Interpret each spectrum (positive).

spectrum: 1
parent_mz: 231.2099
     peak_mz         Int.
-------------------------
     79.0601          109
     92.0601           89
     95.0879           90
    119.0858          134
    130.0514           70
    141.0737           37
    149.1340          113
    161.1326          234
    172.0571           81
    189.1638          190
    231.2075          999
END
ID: Mass differences fit C3H6 to 189.1638. By mass alone: 161.1326 C12H17+, 119.0858 C9H11+. Tentative formulas, best first: C17H27+ 0.14. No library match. It comes off at 4.3 min.

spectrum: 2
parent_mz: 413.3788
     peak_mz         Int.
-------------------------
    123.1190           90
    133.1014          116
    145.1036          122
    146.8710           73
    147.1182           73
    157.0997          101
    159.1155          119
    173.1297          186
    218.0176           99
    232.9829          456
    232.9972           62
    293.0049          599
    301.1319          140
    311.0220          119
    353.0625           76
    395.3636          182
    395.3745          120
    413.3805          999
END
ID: Ion formula probably C29H49O+. It comes off at 4.3 min.

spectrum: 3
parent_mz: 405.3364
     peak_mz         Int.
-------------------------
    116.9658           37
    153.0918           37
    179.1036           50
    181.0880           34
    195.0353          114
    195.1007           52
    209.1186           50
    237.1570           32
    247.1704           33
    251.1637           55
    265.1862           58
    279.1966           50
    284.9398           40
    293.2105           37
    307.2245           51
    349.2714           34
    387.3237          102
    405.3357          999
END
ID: Ion formula probably C26H45O3+. It comes off at 4.4 min.

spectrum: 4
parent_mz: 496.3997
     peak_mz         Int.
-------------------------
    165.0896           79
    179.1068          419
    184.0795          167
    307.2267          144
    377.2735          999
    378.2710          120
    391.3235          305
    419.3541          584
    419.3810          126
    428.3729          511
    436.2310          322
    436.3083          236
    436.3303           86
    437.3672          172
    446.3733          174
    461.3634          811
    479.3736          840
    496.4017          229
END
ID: Mass differences fit NH3 to 479.3736, H2O + NH3 to 461.3634. No confident formula. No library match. It comes off at 4.4 min.

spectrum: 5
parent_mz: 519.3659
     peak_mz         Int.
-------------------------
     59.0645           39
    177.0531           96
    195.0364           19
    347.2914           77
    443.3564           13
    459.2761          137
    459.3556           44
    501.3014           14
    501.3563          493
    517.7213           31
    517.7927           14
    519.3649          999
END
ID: Ion formula probably C29H52NaO6+. Estimated probability 0.76. It comes off at 4.4 min.
Fragment ions: 519.3649 = C29H52NaO6+ (precursor) | 501.3563 = C29H50NaO5+ (H2O lost) | 347.2914 = C21H40NaO2+ | 177.0531 = C8H10NaO3+
Ranked candidates for C29H52O6 [M+Na]+: CCCCCCCCCCCCCCCCC(O)CC1CC(O)CC2(CC3OC(=O)CCC3O2)O1 (in silico) 0.17 | other 0.83

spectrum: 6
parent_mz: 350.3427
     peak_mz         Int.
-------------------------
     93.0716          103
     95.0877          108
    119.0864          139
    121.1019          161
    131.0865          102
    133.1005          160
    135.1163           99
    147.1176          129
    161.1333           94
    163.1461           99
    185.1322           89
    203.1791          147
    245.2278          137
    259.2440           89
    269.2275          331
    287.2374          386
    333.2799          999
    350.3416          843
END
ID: By mass alone: 147.1176 C11H15+, 131.0865 C10H11+, 121.1019 C9H13+, 119.0864 C9H11+. No confident formula. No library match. It comes off at 4.4 min.

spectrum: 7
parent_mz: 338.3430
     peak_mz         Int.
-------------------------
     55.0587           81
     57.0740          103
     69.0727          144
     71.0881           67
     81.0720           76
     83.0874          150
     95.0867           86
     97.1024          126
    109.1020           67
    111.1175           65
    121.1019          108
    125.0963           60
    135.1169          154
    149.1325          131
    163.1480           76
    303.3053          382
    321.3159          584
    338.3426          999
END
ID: A weak lead: FA 22:1 amide, C22H43NO, [M+H]+. Estimated probability 0.51. It comes off at 4.4 min.
Fragment ions: 338.3426 = C22H44NO+ (precursor) | 321.3159 = C22H41O+ (NH3 lost) | 303.3053 = C22H39+ (H2O + NH3 lost) | 163.1480 = C12H19+ | 149.1325 = C11H17+ | 135.1169 = C10H15+ | 125.0963 = C8H13O+ | 121.1019 = C9H13+ | 111.1175 = C8H15+ | 109.1020 = C8H13+ | 97.1024 = C7H13+ | 95.0867 = C7H11+

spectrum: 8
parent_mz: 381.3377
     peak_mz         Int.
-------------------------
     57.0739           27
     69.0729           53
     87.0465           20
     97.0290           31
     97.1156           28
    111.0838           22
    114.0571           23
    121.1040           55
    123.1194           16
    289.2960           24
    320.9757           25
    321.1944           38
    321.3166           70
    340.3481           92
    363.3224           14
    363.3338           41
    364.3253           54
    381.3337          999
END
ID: Mass differences fit C2H4O2 to 321.3166. By mass alone: 97.0290 C5H5O2+. No confident formula. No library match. It comes off at 4.5 min.

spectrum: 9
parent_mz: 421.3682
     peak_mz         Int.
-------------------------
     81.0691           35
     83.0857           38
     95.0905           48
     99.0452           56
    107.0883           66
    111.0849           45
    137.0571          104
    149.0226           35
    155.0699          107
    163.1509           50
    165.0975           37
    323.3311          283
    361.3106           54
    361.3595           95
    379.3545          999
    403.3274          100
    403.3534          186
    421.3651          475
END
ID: Ion formula probably C27H49O3+. This scan alone may not settle the call. It comes off at 4.5 min.

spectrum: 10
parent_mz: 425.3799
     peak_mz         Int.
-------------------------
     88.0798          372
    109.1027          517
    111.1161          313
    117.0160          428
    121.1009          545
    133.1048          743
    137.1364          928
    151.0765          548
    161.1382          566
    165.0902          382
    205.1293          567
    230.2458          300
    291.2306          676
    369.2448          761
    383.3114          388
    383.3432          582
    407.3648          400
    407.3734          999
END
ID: Ion formula probably C30H49O+. It comes off at 4.5 min.

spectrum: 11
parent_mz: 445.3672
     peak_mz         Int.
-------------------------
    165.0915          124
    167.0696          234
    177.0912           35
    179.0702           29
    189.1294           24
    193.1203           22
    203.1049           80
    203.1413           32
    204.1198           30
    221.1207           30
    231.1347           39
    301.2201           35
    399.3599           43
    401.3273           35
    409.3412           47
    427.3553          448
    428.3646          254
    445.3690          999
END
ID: Composition C29H49O3+; not identified further. This scan alone may not settle the call. Estimated probability 0.94. It comes off at 4.5 min.
Fragment ions: 445.3690 = C29H49O3+ (precursor) | 428.3646 = C29H48O2+• | 427.3553 = C29H47O2+ (H2O lost) | 179.0702 = C10H11O3+ | 177.0912 = C11H13O2+ | 167.0696 = C9H11O3+ | 165.0915 = C10H13O2+

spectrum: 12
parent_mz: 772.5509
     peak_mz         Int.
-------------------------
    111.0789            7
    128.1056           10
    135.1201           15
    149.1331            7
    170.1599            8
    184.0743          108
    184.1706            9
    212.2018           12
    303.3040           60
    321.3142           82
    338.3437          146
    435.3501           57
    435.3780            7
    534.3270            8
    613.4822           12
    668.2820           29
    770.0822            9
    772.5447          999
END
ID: A weak lead: PC 34:3;O, C42H78NO9P, [M+H]+. This scan alone may not settle the call. Estimated probability 0.68. It comes off at 4.5 min.
Fragment ions: 772.5447 = C42H79NO9P+ (precursor) | 435.3501 = C27H47O4+ | 338.3437 = C22H44NO+ | 321.3142 = C22H41O+ | 303.3040 = C22H39+ | 212.2018 = C13H26NO+ | 184.1706 = C11H22NO+ | 184.0743 = C5H15NO4P+ | 149.1331 = C11H17+

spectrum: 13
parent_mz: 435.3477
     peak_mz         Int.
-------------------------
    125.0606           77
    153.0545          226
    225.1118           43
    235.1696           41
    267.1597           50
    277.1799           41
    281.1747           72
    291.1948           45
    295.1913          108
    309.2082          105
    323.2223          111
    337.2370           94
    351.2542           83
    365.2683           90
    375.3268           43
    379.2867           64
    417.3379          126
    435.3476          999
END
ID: Ion formula probably C27H47O4+. Estimated probability 0.78. It comes off at 4.5 min.
Fragment ions: 435.3476 = C27H47O4+ (precursor) | 417.3379 = C27H45O3+ (H2O lost) | 379.2867 = C23H39O4+ (C4H8 lost) | 375.3268 = C25H43O2+ (C2H4O2 lost) | 365.2683 = C22H37O4+ (C5H10 lost) | 351.2542 = C21H35O4+ (C6H12 lost) | 337.2370 = C20H33O4+ (C7H14 lost) | 323.2223 = C19H31O4+ | 309.2082 = C18H29O4+ | 295.1913 = C17H27O4+ | 291.1948 = C18H27O3+ | 281.1747 = C16H25O4+ | 277.1799 = C17H25O3+ | 267.1597 = C15H23O4+ | 235.1696 = C15H23O2+ | 225.1118 = C12H17O4+ | 153.0545 = C8H9O3+ | 125.0606 = C7H9O2+

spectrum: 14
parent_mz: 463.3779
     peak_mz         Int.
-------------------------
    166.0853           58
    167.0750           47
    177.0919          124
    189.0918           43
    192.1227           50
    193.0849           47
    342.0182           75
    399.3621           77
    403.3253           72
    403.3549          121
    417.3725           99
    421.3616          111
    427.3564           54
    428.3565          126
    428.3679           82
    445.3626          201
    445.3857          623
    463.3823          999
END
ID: Composition C29H51O4+; not identified further. This scan alone may not settle the call. It comes off at 4.5 min.

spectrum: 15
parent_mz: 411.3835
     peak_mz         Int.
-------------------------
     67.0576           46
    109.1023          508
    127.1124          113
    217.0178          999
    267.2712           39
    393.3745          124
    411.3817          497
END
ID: Ion formula probably C26H51O3+. It comes off at 4.6 min.

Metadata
Organism listed for the study: Homo sapiens/Rattus norvegicus
Method: QTOF positive mode
Study: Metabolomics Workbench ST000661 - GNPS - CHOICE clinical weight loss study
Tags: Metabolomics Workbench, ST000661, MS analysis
